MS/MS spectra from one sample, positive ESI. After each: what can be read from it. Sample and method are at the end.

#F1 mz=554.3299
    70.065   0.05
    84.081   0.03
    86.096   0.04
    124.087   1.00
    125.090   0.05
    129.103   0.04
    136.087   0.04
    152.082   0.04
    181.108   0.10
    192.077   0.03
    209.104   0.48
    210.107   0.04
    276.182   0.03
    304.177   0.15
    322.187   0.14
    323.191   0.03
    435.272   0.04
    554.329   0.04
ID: Ion C25H44N7O7+, likely [M+H]+ of C25H43N7O7; structure open. Class: Polypeptides. Confidence 0.79. Elutes at 109 s.
Annotated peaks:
- m/z 70.065 C4H8N+
- m/z 86.096 C5H12N+
- m/z 124.087 C6H10N3+
- m/z 129.103 C6H13N2O+
- m/z 181.108 C8H13N4O+
- m/z 209.104 C9H13N4O2+
- m/z 554.329 precursor

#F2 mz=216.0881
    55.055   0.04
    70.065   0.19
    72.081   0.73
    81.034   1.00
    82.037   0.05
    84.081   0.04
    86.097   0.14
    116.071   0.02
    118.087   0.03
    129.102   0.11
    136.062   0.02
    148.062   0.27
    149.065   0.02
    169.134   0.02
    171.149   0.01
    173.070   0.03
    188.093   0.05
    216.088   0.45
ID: Tentatively kinetin, c1coc(CNc2[nH]cnc3ncnc2-3)c1 (C10H9N5O, [M+H]+). Class: Imidazopyrimidines. Confidence 0.64. Elutes at 101 s.
Annotated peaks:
- m/z 55.055 C4H7+
- m/z 81.034 C5H5O+
- m/z 148.062 C6H6N5+
- m/z 188.093 C9H10N5+
- m/z 216.088 precursor
Possible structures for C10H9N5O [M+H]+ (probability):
- kinetin, c1coc(CNc2[nH]cnc3ncnc2-3)c1: 0.64
- N-(furan-2-ylmethyl)-6,9-dihydropurin-8-imine, C1=NCC2=NC(=NCc3ccco3)NC2=N1: 0.06
- other: 0.30

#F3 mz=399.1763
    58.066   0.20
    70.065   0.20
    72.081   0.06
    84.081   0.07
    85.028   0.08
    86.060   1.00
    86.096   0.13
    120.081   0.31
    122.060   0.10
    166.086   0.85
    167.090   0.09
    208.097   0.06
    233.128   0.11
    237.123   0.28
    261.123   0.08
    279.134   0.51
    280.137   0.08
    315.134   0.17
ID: Ion C18H27N2O8+, likely [M+H]+ of C18H26N2O8; structure open. Confidence 0.85. Elutes at 106 s.
Annotated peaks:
- m/z 58.066 C3H8N+
- m/z 70.065 C4H8N+
- m/z 72.081 C4H10N+
- m/z 84.081 C5H10N+
- m/z 85.028 C4H5O2+
- m/z 86.060 C4H8NO+
- m/z 86.096 C5H12N+
- m/z 120.081 C8H10N+
- m/z 122.060 C7H8NO+
- m/z 166.086 C9H12NO2+
- m/z 208.097 C11H14NO3+
- m/z 233.128 C13H17N2O2+
- m/z 237.123 C12H17N2O3+
- m/z 261.123 C14H17N2O3+
- m/z 279.134 C14H19N2O4+
- m/z 315.134 C17H19N2O4+
Possible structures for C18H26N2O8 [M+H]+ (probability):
- CC(NC1OC(CO)C(O)C(O)C1O)C(=O)NC(Cc1ccccc1)C(=O)O (in silico): 0.12
- other: 0.88

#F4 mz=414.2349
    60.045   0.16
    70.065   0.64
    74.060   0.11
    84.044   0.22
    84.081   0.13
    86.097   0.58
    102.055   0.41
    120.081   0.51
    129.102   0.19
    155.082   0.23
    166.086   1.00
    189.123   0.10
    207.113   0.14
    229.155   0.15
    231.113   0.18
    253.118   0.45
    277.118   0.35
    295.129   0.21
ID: Ion C18H32N5O6+, likely [M+H]+ of C18H31N5O6; structure open. Confidence 0.78. Elutes at 98 s.
Annotated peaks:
- m/z 60.045 C2H6NO+
- m/z 70.065 C4H8N+
- m/z 74.060 C3H8NO+
- m/z 84.044 C4H6NO+
- m/z 84.081 C5H10N+
- m/z 86.097 C5H12N+
- m/z 102.055 C4H8NO2+
- m/z 120.081 C8H10N+
- m/z 129.102 C6H13N2O+
- m/z 155.082 C7H11N2O2+
- m/z 166.086 C9H12NO2+
- m/z 189.123 C8H17N2O3+
- m/z 207.113 C11H15N2O2+
- m/z 229.155 C11H21N2O3+
- m/z 253.118 C12H17N2O4+
- m/z 295.129 C14H19N2O5+

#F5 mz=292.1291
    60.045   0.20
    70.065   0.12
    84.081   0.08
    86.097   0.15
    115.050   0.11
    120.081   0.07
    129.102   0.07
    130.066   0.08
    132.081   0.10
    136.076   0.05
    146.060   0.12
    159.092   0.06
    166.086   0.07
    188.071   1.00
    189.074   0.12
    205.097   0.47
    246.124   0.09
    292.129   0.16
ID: Likely NC(CO)C(=O)NC(Cc1c[nH]c2ccccc12)C(=O)O or a close isomer (C14H17N3O4, [M+H]+). Class: Carboxylic acids and derivatives. Confidence 0.73. Elutes at 99 s.
Annotated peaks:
- m/z 60.045 C2H6NO+
- m/z 70.065 C4H8N+
- m/z 84.081 C5H10N+
- m/z 86.097 C5H12N+
- m/z 115.050 C4H7N2O2+
- m/z 120.081 C8H10N+
- m/z 129.102 C6H13N2O+
- m/z 130.066 C9H8N+
- m/z 132.081 C9H10N+
- m/z 136.076 C8H10NO+
- m/z 146.060 C9H8NO+
- m/z 159.092 C10H11N2+
- m/z 166.086 C9H12NO2+
- m/z 188.071 C11H10NO2+
- m/z 205.097 C11H13N2O2+
- m/z 246.124 C13H16N3O2+
- m/z 292.129 precursor
Possible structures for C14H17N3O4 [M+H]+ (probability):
- NC(CO)C(=O)NC(Cc1c[nH]c2ccccc12)C(=O)O: 0.73
- other: 0.27

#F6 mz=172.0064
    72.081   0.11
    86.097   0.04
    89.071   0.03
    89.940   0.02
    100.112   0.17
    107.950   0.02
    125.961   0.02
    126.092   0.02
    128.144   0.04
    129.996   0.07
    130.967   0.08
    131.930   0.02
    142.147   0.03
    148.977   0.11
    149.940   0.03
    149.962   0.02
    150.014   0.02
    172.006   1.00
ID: Precursor loses C2H2O to 129.996. Elutes at 105 s.

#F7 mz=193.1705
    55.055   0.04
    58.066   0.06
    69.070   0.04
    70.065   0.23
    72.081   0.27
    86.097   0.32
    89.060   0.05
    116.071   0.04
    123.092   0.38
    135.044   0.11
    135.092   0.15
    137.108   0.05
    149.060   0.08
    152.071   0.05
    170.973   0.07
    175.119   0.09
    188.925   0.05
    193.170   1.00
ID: Tentative composition C12H21N2+. This spectrum alone may not be enough to confirm it. Confidence 0.78. Elutes at 99 s.
Annotated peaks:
- m/z 55.055 C4H7+
- m/z 58.066 C3H8N+
- m/z 69.070 C5H9+
- m/z 70.065 C4H8N+
- m/z 72.081 C4H10N+
- m/z 86.097 C5H12N+
- m/z 123.092 C7H11N2+
- m/z 135.092 C8H11N2+
- m/z 137.108 C8H13N2+
- m/z 193.170 precursor

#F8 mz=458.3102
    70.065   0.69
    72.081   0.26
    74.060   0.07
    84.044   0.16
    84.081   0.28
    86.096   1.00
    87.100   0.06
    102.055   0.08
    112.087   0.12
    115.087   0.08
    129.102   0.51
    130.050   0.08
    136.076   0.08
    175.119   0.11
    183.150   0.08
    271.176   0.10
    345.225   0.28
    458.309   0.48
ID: Tentative composition C20H40N7O5+. Confidence 0.72. Elutes at 100 s.
Annotated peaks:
- m/z 70.065 C4H8N+
- m/z 72.081 C4H10N+
- m/z 74.060 C3H8NO+
- m/z 84.044 C4H6NO+
- m/z 84.081 C5H10N+
- m/z 86.096 C5H12N+
- m/z 102.055 C4H8NO2+
- m/z 112.087 C5H10N3+
- m/z 115.087 C5H11N2O+
- m/z 129.102 C6H13N2O+
- m/z 130.050 C5H8NO3+
- m/z 136.076 C8H10NO+
- m/z 175.119 C6H15N4O2+
- m/z 183.150 C10H19N2O+
- m/z 271.176 C12H23N4O3+
- m/z 345.225 C14H29N6O4+
- m/z 458.309 precursor

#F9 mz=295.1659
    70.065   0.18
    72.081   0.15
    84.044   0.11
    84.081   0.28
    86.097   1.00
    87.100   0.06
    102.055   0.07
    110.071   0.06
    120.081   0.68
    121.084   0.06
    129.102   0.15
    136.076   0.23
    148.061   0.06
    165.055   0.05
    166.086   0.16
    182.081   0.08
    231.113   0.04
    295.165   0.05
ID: Likely H-Tyr-Leu-OH, CC(C)CC(NC(=O)C(N)Cc1ccc(O)cc1)C(=O)O or a close isomer (C15H22N2O4, [M+H]+). Class: Carboxylic acids and derivatives. Confidence 0.75. Elutes at 106 s.
Annotated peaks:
- m/z 70.065 C4H8N+
- m/z 72.081 C4H10N+
- m/z 84.044 C4H6NO+
- m/z 84.081 C5H10N+
- m/z 86.097 C5H12N+
- m/z 102.055 C4H8NO2+
- m/z 120.081 C8H10N+
- m/z 129.102 C6H13N2O+
- m/z 136.076 C8H10NO+
- m/z 148.061 C5H10NO4+
- m/z 165.055 C9H9O3+
- m/z 166.086 C9H12NO2+
- m/z 182.081 C9H12NO3+
- m/z 295.165 precursor

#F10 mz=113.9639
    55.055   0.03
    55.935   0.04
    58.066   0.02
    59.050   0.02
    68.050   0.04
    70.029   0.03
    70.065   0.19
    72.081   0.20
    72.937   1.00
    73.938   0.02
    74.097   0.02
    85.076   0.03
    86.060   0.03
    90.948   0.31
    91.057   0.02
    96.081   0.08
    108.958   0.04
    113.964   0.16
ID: Likely iron adduct ion: FeC2H4NO+. Confidence 0.97. Elutes at 108 s.

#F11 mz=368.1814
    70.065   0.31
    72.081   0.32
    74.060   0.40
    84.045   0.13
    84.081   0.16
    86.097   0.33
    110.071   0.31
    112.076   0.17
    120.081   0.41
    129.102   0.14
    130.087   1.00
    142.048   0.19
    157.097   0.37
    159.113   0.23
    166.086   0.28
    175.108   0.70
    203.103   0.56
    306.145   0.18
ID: [M+H]+ of C17H25N3O6; a weak lead is Thr-Thr-Phe, CC(O)C(N)C(=O)NC(C(=O)NC(Cc1ccccc1)C(=O)O)C(C)O or something close to it. Class: Polypeptides. Confidence 0.68. Elutes at 97 s.
Annotated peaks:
- m/z 70.065 C4H8N+
- m/z 72.081 C4H10N+
- m/z 74.060 C3H8NO+
- m/z 84.045 C4H6NO+
- m/z 84.081 C5H10N+
- m/z 86.097 C5H12N+
- m/z 110.071 C5H8N3+
- m/z 112.076 C6H10NO+
- m/z 120.081 C8H10N+
- m/z 129.102 C6H13N2O+
- m/z 130.087 C6H12NO2+
- m/z 157.097 C7H13N2O2+
- m/z 159.113 C7H15N2O2+
- m/z 166.086 C9H12NO2+
- m/z 175.108 C7H15N2O3+
- m/z 203.103 C8H15N2O4+
- m/z 306.145 C15H20N3O4+
Possible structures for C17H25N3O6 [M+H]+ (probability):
- Thr-Thr-Phe, CC(O)C(N)C(=O)NC(C(=O)NC(Cc1ccccc1)C(=O)O)C(C)O: 0.68
- other: 0.32

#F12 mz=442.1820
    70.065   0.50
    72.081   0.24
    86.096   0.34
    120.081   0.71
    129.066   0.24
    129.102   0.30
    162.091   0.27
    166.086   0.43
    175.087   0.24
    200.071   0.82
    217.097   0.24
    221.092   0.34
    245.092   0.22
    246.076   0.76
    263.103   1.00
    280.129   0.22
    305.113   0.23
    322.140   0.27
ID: Ion C19H28N3O9+, likely [M+H]+ of C19H27N3O9; structure open. Class: Carboxylic acids and derivatives. Confidence 0.86. Elutes at 97 s.
Annotated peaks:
- m/z 70.065 C4H8N+
- m/z 72.081 C4H10N+
- m/z 86.096 C5H12N+
- m/z 120.081 C8H10N+
- m/z 129.066 C5H9N2O2+
- m/z 129.102 C6H13N2O+
- m/z 162.091 C10H12NO+
- m/z 166.086 C9H12NO2+
- m/z 175.087 C10H11N2O+
- m/z 200.071 C12H10NO2+
- m/z 217.097 C12H13N2O2+
- m/z 221.092 C11H13N2O3+
- m/z 245.092 C13H13N2O3+
- m/z 246.076 C13H12NO4+
- m/z 263.103 C13H15N2O4+
- m/z 280.129 C13H18N3O4+
- m/z 305.113 C15H17N2O5+
- m/z 322.140 C15H20N3O5+
Possible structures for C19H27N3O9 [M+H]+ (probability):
- NC(CC(=O)NC1OC(CO)C(O)C(O)C1O)C(=O)NC(Cc1ccccc1)C(=O)O (in silico): 0.10
- NC(=O)CC(N)C(=O)NC(Cc1ccccc1)C(=O)OC1OC(CO)C(O)C(O)C1O (in silico): 0.03
- other: 0.87

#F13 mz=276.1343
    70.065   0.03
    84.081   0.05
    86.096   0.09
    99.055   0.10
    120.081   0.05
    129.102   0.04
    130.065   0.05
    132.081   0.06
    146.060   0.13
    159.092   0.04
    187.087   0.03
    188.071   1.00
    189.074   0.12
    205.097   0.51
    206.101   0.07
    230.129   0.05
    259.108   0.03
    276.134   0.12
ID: Likely Alanyl-tryptophan, CC(N)C(=O)NC(Cc1c[nH]c2ccccc12)C(=O)O or a close isomer (C14H17N3O3, [M+H]+). Class: Carboxylic acids and derivatives. Confidence 0.73. Elutes at 109 s.
Annotated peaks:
- m/z 84.081 C5H10N+
- m/z 86.096 C5H12N+
- m/z 99.055 C4H7N2O+
- m/z 120.081 C8H10N+
- m/z 129.102 C6H13N2O+
- m/z 130.065 C9H8N+
- m/z 132.081 C9H10N+
- m/z 146.060 C9H8NO+
- m/z 159.092 C10H11N2+
- m/z 188.071 C11H10NO2+
- m/z 205.097 C11H13N2O2+
- m/z 230.129 C13H16N3O+
- m/z 276.134 precursor
Possible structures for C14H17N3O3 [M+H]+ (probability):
- Alanyl-tryptophan, CC(N)C(=O)NC(Cc1c[nH]c2ccccc12)C(=O)O: 0.73
- other: 0.27

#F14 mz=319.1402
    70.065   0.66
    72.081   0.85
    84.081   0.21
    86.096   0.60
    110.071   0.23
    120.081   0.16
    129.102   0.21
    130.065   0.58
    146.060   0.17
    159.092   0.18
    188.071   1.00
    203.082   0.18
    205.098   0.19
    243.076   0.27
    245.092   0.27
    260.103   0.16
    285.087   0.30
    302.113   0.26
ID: Likely Asn-Trp, NC(=O)CC(N)C(=O)NC(Cc1c[nH]c2ccccc12)C(=O)O or a close isomer (C15H18N4O4, [M+H]+). Class: Carboxylic acids and derivatives. Confidence 0.73. Elutes at 105 s.
Annotated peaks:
- m/z 70.065 C4H8N+
- m/z 72.081 C4H10N+
- m/z 84.081 C5H10N+
- m/z 86.096 C5H12N+
- m/z 110.071 C5H8N3+
- m/z 120.081 C8H10N+
- m/z 129.102 C6H13N2O+
- m/z 130.065 C9H8N+
- m/z 146.060 C9H8NO+
- m/z 159.092 C10H11N2+
- m/z 188.071 C11H10NO2+
- m/z 203.082 C11H11N2O2+
- m/z 205.098 C11H13N2O2+
- m/z 243.076 C13H11N2O3+
- m/z 245.092 C13H13N2O3+
- m/z 260.103 C13H14N3O3+
- m/z 302.113 C15H16N3O4+
Possible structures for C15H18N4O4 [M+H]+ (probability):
- Asn-Trp, NC(=O)CC(N)C(=O)NC(Cc1c[nH]c2ccccc12)C(=O)O: 0.73
- other: 0.27

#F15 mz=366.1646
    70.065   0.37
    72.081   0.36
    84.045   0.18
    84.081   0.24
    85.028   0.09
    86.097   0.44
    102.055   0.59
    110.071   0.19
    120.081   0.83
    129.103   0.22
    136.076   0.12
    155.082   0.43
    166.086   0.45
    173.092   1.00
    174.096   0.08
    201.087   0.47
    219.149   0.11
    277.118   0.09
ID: [M+H]+ of C17H23N3O6; a weak lead is Glu-Ala-Phe, CC(NC(=O)C(N)CCC(=O)O)C(=O)NC(Cc1ccccc1)C(=O)O or something close to it. Confidence 0.52. Elutes at 110 s.
Annotated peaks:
- m/z 70.065 C4H8N+
- m/z 72.081 C4H10N+
- m/z 84.045 C4H6NO+
- m/z 84.081 C5H10N+
- m/z 85.028 C4H5O2+
- m/z 86.097 C5H12N+
- m/z 102.055 C4H8NO2+
- m/z 110.071 C5H8N3+
- m/z 120.081 C8H10N+
- m/z 129.103 C6H13N2O+
- m/z 136.076 C8H10NO+
- m/z 155.082 C7H11N2O2+
- m/z 166.086 C9H12NO2+
- m/z 173.092 C7H13N2O3+
- m/z 201.087 C8H13N2O4+
- m/z 219.149 C13H19N2O+
- m/z 277.118 C14H17N2O4+
Possible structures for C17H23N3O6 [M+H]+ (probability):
- Glu-Ala-Phe, CC(NC(=O)C(N)CCC(=O)O)C(=O)NC(Cc1ccccc1)C(=O)O: 0.42
- other: 0.58

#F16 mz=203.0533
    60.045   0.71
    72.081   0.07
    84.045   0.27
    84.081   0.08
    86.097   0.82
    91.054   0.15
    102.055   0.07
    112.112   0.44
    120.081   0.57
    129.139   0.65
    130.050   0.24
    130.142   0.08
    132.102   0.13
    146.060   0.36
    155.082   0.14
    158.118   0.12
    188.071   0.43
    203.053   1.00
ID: Small ions: 130.050 C5H8NO3+, 91.054 C7H7+, 84.045 C4H6NO+, 60.045 C2H6NO+. Often a marker: 91.054 (benzyl or tropylium), 84.045 (glutamate or glutamine fragment); isomers are possible. Elutes at 97 s.

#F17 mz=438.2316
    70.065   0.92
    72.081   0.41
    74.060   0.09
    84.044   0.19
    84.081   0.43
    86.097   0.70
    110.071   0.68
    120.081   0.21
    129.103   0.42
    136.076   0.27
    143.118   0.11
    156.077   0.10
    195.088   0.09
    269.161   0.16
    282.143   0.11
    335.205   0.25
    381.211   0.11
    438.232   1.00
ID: Ion C18H33N5NaO6+, likely [M+Na]+ of C18H33N5O6; structure open. Confidence 0.76. Elutes at 110 s.
Annotated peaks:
- m/z 70.065 C4H8N+
- m/z 72.081 C4H10N+
- m/z 74.060 C3H8NO+
- m/z 84.044 C4H6NO+
- m/z 84.081 C5H10N+
- m/z 86.097 C5H12N+
- m/z 110.071 C5H8N3+
- m/z 120.081 C8H10N+
- m/z 129.103 C6H13N2O+
- m/z 136.076 C8H10NO+
- m/z 143.118 C7H15N2O+
- m/z 156.077 C6H10N3O2+
- m/z 195.088 C8H11N4O2+
- m/z 269.161 C12H21N4O3+
- m/z 282.143 C11H21N3NaO4+
- m/z 335.205 C15H28N4NaO3+
- m/z 381.211 C16H30N4NaO5+
- m/z 438.232 precursor

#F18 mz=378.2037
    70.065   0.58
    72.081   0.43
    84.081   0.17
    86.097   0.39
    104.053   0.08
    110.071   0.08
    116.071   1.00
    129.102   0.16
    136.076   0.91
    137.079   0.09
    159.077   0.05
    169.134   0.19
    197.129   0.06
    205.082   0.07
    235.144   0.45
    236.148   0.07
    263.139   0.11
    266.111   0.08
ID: [M+H]+ of C19H27N3O5; a weak lead is Tyr-Val-Pro, CC(C)C(NC(=O)C(N)Cc1ccc(O)cc1)C(=O)N1CCCC1C(=O)O or something close to it. Class: Carboxylic acids and derivatives. Confidence 0.52. Elutes at 95 s.
Annotated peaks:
- m/z 70.065 C4H8N+
- m/z 72.081 C4H10N+
- m/z 84.081 C5H10N+
- m/z 86.097 C5H12N+
- m/z 110.071 C5H8N3+
- m/z 116.071 C5H10NO2+
- m/z 129.102 C6H13N2O+
- m/z 136.076 C8H10NO+
- m/z 159.077 C6H11N2O3+
- m/z 169.134 C9H17N2O+
- m/z 197.129 C10H17N2O2+
- m/z 205.082 C7H13N2O5+
- m/z 235.144 C13H19N2O2+
- m/z 263.139 C14H19N2O3+
Possible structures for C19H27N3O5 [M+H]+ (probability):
- Val-Tyr-Pro, CC(C)C(N)C(=O)NC(Cc1ccc(O)cc1)C(=O)N1CCCC1C(=O)O: 0.27
- Tyr-Val-Pro, CC(C)C(NC(=O)C(N)Cc1ccc(O)cc1)C(=O)N1CCCC1C(=O)O: 0.20
- other: 0.53

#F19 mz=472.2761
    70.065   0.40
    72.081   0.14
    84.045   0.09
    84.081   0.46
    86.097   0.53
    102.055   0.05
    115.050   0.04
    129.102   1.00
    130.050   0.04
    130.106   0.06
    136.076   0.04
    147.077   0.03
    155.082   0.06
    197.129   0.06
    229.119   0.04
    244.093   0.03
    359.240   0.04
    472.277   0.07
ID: Tentative composition C21H38N5O7+. Confidence 0.54. Elutes at 105 s.
Annotated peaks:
- m/z 70.065 C4H8N+
- m/z 72.081 C4H10N+
- m/z 84.045 C4H6NO+
- m/z 84.081 C5H10N+
- m/z 86.097 C5H12N+
- m/z 102.055 C4H8NO2+
- m/z 129.102 C6H13N2O+
- m/z 130.050 C5H8NO3+
- m/z 136.076 C8H10NO+
- m/z 155.082 C7H11N2O2+
- m/z 197.129 C10H17N2O2+
- m/z 472.277 precursor

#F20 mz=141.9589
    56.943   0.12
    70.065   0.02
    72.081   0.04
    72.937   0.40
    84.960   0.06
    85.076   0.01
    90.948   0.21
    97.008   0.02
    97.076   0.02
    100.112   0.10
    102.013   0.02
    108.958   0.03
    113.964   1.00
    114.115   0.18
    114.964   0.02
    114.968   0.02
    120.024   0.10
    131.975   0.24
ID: Reads as inorganic or metal-containing ion. Confidence 0.80. Elutes at 101 s.

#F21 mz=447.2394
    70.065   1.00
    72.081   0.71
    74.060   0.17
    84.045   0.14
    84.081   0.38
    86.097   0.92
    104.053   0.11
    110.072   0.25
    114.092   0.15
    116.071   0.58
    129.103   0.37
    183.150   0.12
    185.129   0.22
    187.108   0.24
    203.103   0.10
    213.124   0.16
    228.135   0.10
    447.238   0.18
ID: Formula candidates: C26H31N4O3+ (score 0.52, explains 94%). Top candidate: [M+H]+ of C26H30N4O3. Assuming C26H31N4O3+: main product ions: 228.135 C10H18N3O3+, 213.124 C10H17N2O3+, 187.108 C8H15N2O3+, 185.129 C9H17N2O2+, 183.150 C10H19N2O+, 129.103 C6H13N2O+, 116.071 C5H10NO2+, 114.092 C6H12NO+, 110.072 C5H8N3+, 86.097 C5H12N+, 84.081 C5H10N+, 84.045 C4H6NO+, 74.060 C3H8NO+, 72.081 C4H10N+, 70.065 C4H8N+. Elutes at 104 s.

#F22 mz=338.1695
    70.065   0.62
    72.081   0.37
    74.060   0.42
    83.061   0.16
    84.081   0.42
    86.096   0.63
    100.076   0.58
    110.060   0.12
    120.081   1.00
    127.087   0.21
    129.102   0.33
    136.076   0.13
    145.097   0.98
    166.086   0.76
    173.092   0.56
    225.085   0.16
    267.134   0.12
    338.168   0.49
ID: [M+H]+ of C16H23N3O5; a weak lead is Thr-Ala-Phe, CC(NC(=O)C(N)C(C)O)C(=O)NC(Cc1ccccc1)C(=O)O or something close to it. Confidence 0.52. Elutes at 95 s.
Annotated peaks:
- m/z 70.065 C4H8N+
- m/z 72.081 C4H10N+
- m/z 74.060 C3H8NO+
- m/z 83.061 C4H7N2+
- m/z 84.081 C5H10N+
- m/z 86.096 C5H12N+
- m/z 100.076 C5H10NO+
- m/z 110.060 C6H8NO+
- m/z 120.081 C8H10N+
- m/z 127.087 C6H11N2O+
- m/z 129.102 C6H13N2O+
- m/z 136.076 C8H10NO+
- m/z 145.097 C6H13N2O2+
- m/z 166.086 C9H12NO2+
- m/z 173.092 C7H13N2O3+
- m/z 267.134 C13H19N2O4+
- m/z 338.168 precursor
Possible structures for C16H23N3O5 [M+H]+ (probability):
- Thr-Ala-Phe, CC(NC(=O)C(N)C(C)O)C(=O)NC(Cc1ccccc1)C(=O)O: 0.27
- Ala-Thr-Phe, CC(N)C(=O)NC(C(=O)NC(Cc1ccccc1)C(=O)O)C(C)O: 0.05
- other: 0.68

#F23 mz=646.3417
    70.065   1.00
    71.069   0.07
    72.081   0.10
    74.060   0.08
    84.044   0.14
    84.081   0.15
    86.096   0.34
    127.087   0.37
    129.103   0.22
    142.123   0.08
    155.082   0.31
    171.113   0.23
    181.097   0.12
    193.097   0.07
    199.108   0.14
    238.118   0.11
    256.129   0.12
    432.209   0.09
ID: Ion C27H48N7O11+, likely [M+H]+ of C27H47N7O11; structure open. Class: Polypeptides. Confidence 0.88. Elutes at 110 s.
Annotated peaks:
- m/z 70.065 C4H8N+
- m/z 72.081 C4H10N+
- m/z 74.060 C3H8NO+
- m/z 84.044 C4H6NO+
- m/z 84.081 C5H10N+
- m/z 86.096 C5H12N+
- m/z 127.087 C6H11N2O+
- m/z 129.103 C6H13N2O+
- m/z 142.123 C8H16NO+
- m/z 155.082 C7H11N2O2+
- m/z 171.113 C8H15N2O2+
- m/z 181.097 C9H13N2O2+
- m/z 193.097 C10H13N2O2+
- m/z 199.108 C9H15N2O3+
- m/z 238.118 C11H16N3O3+
- m/z 256.129 C11H18N3O4+
- m/z 432.209 C17H30N5O8+

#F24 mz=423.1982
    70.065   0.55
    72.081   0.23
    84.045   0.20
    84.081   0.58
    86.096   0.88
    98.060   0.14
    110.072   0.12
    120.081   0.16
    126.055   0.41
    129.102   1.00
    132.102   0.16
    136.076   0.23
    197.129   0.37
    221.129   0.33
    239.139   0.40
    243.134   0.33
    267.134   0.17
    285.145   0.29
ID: Ion C17H31N2O10+, likely [M+H]+ of C17H30N2O10; structure open. Confidence 0.76. Elutes at 105 s.
Annotated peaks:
- m/z 70.065 C4H8N+
- m/z 72.081 C4H10N+
- m/z 84.045 C4H6NO+
- m/z 84.081 C5H10N+
- m/z 86.096 C5H12N+
- m/z 98.060 C5H8NO+
- m/z 120.081 C8H10N+
- m/z 126.055 C6H8NO2+
- m/z 129.102 C6H13N2O+
- m/z 132.102 C6H14NO2+
- m/z 136.076 C8H10NO+
- m/z 197.129 C10H17N2O2+
- m/z 221.129 C12H17N2O2+
- m/z 239.139 C12H19N2O3+
- m/z 243.134 C11H19N2O4+
- m/z 285.145 C13H21N2O5+

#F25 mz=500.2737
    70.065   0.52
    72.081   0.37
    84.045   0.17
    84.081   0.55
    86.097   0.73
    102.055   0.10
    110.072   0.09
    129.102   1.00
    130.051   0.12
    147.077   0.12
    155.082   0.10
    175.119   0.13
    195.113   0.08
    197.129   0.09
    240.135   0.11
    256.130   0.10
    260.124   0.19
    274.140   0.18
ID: Tentative composition C22H38N5O8+. Confidence 0.66. Elutes at 98 s.
Annotated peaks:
- m/z 70.065 C4H8N+
- m/z 72.081 C4H10N+
- m/z 84.045 C4H6NO+
- m/z 84.081 C5H10N+
- m/z 86.097 C5H12N+
- m/z 102.055 C4H8NO2+
- m/z 110.072 C5H8N3+
- m/z 129.102 C6H13N2O+
- m/z 130.051 C5H8NO3+
- m/z 147.077 C5H11N2O3+
- m/z 155.082 C7H11N2O2+
- m/z 175.119 C6H15N4O2+
- m/z 195.113 C10H15N2O2+
- m/z 197.129 C10H17N2O2+
- m/z 240.135 C11H18N3O3+
- m/z 256.130 C11H18N3O4+
- m/z 260.124 C10H18N3O5+
- m/z 274.140 C11H20N3O5+

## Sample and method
Organism or sample type: Bacteroides cellulosilyticus
Instrument: Q Exactive
Preparation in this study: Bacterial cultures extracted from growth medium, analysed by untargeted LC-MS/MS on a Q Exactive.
Strain: G001318345 | Bacteroides cellulosilyticus DSM 14838
Material: bacterial culture
Time: 72 h
Treatment: bile acids added
Project: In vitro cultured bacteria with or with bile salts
